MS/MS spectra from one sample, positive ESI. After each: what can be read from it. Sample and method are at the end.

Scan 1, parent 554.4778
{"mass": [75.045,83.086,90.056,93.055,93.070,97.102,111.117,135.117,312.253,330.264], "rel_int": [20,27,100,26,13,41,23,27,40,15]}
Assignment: Tentatively CC(C)CCCCCCCCCCCC(=O)OC(CCCCCCCCCCC(C)C)CC(=O)NCC(=O)O or a related isomer (C33H63NO5, [M+H]+). Likely class: Carboxylic acids and derivatives. Confidence 0.51. Retention 12.5 min.
Peak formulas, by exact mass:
330.264 C18H36NO4+
312.253 C18H34NO3+
135.117 C10H15+
111.117 C8H15+
97.102 C7H13+
93.070 C7H9+
93.055 C3H9O3+
90.056 C3H8NO2+
83.086 C6H11+
75.045 C3H7O2+

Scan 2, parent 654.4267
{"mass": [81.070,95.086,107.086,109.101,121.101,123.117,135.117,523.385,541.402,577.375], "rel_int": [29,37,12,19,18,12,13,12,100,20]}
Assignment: Small ions: 135.117 C10H15+, 123.117 C9H15+, 109.101 C8H13+, 107.086 C8H11+, 95.086 C7H11+, 81.070 C6H9+. Retention 12.4 min.

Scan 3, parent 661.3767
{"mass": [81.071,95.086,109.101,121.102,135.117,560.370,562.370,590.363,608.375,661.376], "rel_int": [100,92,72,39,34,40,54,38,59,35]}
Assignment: Small ions: 135.117 C10H15+, 109.101 C8H13+, 95.086 C7H11+, 81.071 C6H9+. Retention 12.4 min.

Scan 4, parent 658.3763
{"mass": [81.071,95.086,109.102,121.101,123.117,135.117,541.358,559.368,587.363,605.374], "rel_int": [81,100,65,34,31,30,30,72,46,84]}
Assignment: Small ions: 135.117 C10H15+, 123.117 C9H15+, 109.102 C8H13+, 95.086 C7H11+, 81.071 C6H9+. Retention 12.4 min.

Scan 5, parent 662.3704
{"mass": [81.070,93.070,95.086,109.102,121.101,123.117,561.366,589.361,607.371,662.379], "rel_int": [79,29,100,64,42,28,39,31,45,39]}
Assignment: Small ions: 123.117 C9H15+, 109.102 C8H13+, 95.086 C7H11+, 93.070 C7H9+, 81.070 C6H9+. Retention 12.4 min.

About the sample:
Source given for the study: environmental samples
Mass spectrometer: Q Exactive
Preparation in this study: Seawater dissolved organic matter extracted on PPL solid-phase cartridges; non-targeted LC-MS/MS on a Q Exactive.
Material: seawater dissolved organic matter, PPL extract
Extract: PPL solid-phase extraction
Setting: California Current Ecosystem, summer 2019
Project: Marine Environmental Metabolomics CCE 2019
